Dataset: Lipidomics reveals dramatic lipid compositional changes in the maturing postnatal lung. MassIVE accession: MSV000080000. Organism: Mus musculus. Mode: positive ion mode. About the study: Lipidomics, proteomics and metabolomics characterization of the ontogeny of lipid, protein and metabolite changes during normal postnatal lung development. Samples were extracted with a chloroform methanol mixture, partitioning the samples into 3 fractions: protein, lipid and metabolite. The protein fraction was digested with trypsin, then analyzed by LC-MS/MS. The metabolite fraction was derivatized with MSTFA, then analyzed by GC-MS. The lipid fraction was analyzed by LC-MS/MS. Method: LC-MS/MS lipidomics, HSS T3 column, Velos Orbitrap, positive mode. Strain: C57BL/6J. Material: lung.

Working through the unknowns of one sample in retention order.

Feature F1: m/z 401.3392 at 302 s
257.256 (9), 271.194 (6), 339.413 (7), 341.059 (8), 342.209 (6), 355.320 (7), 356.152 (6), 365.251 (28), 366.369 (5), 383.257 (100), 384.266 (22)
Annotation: The ion is C27H45O2+. This scan alone may not settle the call. Much of the strong signal is not assigned to this ion.

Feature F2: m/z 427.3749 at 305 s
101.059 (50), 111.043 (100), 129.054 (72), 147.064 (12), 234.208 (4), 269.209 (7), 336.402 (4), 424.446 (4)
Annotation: C26H51O4+; most likely C26H50O4 as [M+H]+. No structure assigned. Likely class: Fatty Acyls. Confidence 0.99.
Structure candidates for C26H50O4 [M+H]+, most likely first: bis(8-methylnonyl) hexanedioate, CC(C)CCCCCCCOC(=O)CCCCC(=O)OCCCCCCCC(C)C 21% | didecyl hexanedioate, CCCCCCCCCCOC(=O)CCCCC(=O)OCCCCCCCCCC 8% | bis(5-methyl-2-propan-2-ylhexyl) hexanedioate, CC(C)CCC(COC(=O)CCCCC(=O)OCC(CCC(C)C)C(C)C)C(C)C 3% | other 68%

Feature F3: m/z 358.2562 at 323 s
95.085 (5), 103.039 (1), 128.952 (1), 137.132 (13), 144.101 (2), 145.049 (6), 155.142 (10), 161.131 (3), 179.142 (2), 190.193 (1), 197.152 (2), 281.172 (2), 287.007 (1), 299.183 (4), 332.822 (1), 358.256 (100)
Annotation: Mass differences fit C3H9N to 299.183. Main product ions: 299.183 C16H27O5+, 161.131 C12H17+, 155.142 C10H19O+, 145.049 C6H9O4+, 137.132 C10H17+, 95.085 C7H11+. C19H36NO5+; most likely C19H35NO5 as [M+H]+. No structure assigned. Confidence 0.85.

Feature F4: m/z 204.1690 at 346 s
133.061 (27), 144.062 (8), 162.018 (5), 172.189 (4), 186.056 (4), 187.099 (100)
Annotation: The ion is C9H22N3O2+. This scan alone may not settle the call. Much of the strong signal is not assigned to this ion.

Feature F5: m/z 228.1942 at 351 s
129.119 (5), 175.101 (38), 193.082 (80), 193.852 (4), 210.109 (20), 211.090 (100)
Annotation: The ion is C13H26NO2+. This scan alone may not settle the call. Much of the strong signal is not assigned to this ion.

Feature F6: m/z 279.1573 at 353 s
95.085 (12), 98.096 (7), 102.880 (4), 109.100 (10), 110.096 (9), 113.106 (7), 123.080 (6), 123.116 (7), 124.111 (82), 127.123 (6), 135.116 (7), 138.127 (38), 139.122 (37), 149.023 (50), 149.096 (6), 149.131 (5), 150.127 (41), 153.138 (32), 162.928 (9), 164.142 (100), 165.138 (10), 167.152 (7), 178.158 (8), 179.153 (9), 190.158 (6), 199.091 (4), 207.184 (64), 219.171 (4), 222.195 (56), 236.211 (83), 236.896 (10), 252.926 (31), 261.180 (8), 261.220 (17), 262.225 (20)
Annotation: Tentative composition C16H23O4+.

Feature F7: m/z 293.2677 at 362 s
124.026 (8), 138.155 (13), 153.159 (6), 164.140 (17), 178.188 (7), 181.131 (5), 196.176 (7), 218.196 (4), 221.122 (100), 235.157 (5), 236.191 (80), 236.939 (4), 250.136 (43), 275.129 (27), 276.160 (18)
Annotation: The ion is C17H33N4+. This scan alone may not settle the call. Much of the strong signal is not assigned to this ion.

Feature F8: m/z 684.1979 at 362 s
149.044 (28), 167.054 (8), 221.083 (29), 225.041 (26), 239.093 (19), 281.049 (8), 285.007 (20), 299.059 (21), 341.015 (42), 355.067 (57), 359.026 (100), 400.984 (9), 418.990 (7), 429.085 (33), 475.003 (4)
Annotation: Likely siloxane background ion. Confidence 0.95.

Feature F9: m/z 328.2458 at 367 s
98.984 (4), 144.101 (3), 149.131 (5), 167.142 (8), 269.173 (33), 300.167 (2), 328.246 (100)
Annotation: Mass differences fit C3H9N to 269.173. Peaks explained: 269.173 C15H25O4+, 167.142 C11H19O+, 149.131 C11H17+. C18H34NO4+; most likely C18H33NO4 as [M+H]+. No structure assigned. Confidence 0.91.

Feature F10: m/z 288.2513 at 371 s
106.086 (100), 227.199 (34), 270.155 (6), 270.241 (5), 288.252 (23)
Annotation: Fragment formulas: 270.241 C16H32NO2+, 227.199 C14H27O2+, 106.086 C4H12NO2+. [M+H]+ of C16H33NO3; probably Lauryl diethanolamide, CCCCCCCCCCCC(=O)N(CCO)CCO or a near isomer. Confidence 0.83.
Structure candidates for C16H33NO3 [M+H]+, most likely first: Lauryl diethanolamide, CCCCCCCCCCCC(=O)N(CCO)CCO 43% | other 57%

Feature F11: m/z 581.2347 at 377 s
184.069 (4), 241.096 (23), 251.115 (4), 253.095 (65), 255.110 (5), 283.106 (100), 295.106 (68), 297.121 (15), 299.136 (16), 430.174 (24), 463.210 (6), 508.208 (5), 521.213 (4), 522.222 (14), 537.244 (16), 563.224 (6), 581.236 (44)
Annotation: C33H33N4O6+; most likely C33H32N4O6 as [M+H]+. No structure assigned. Likely class: Tetrapyrroles and derivatives. Confidence 0.73.
Structure candidates for C33H32N4O6 [M+H]+, most likely first: C#CC1=C(C)C(=O)NC1=Cc1[nH]c(C=C2N=C(C=C3NC(=O)C(C=C)=C3C)C(C)=C2CCC(=O)O)c(CCC(=O)O)c1C (in silico) 7% | C=CC1=C(C)C(=Cc2[nH]c(C=C3NC(=O)C(C=CC(=O)O)=C3C)c(C)c2C=C)N=C1C=C1NC(=O)C(CCC(=O)O)=C1C (in silico) 3% | other 90%

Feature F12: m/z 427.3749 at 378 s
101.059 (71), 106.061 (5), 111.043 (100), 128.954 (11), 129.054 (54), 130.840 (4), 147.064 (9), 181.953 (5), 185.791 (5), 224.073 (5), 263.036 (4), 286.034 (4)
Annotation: C26H51O4+; most likely C26H50O4 as [M+H]+. No structure assigned. Confidence 0.98.
Structure candidates for C26H50O4 [M+H]+, most likely first: bis(8-methylnonyl) hexanedioate, CC(C)CCCCCCCOC(=O)CCCCC(=O)OCCCCCCCC(C)C 21% | didecyl hexanedioate, CCCCCCCCCCOC(=O)CCCCC(=O)OCCCCCCCCCC 8% | bis(5-methyl-2-propan-2-ylhexyl) hexanedioate, CC(C)CCC(COC(=O)CCCCC(=O)OCC(CCC(C)C)C(C)C)C(C)C 3% | other 68%

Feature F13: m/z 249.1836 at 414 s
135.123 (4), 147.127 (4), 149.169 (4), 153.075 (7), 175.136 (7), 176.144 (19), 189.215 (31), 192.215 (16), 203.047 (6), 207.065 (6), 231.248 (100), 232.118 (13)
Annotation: The ion is C16H25O2+. This scan alone may not settle the call. Much of the strong signal is not assigned to this ion.

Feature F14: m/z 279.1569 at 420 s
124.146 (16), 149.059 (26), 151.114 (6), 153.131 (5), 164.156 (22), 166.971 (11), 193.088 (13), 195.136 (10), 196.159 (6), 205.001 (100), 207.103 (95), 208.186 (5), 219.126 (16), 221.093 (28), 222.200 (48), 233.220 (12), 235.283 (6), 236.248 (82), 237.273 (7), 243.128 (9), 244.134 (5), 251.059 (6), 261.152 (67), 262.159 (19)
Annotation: Tentative composition C16H23O4+. Much of the strong signal is not assigned to this ion.

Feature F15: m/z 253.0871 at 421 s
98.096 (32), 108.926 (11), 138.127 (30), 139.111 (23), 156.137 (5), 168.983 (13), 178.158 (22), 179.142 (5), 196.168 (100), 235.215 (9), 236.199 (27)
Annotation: No confident formula. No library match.

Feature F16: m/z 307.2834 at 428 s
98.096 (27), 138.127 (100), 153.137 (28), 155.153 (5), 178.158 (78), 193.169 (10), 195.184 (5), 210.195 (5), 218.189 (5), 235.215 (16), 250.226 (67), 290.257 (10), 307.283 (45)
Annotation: Mass differences fit NH3 to 290.257. Main product ions: 250.226 C15H28N3+, 235.215 C15H27N2+, 178.158 C12H20N+, 153.137 C9H17N2+, 138.127 C9H16N+, 98.096 C6H12N+. Tentatively CCC1CC(=NN=C2CC(C)(C)NC(C)(C)C2)CC(C)(C)N1 or a related isomer (C18H34N4, [M+H]+). Confidence 0.51.
Structure candidates for C18H34N4 [M+H]+, most likely first: CC1(C)CC(=NN=C2CC(C)(C)NC(C)(C)C2)CC(C)(C)N1 22% | CCC1CC(=NN=C2CC(C)(C)NC(C)(C)C2)CC(C)(C)N1 9% | other 69%
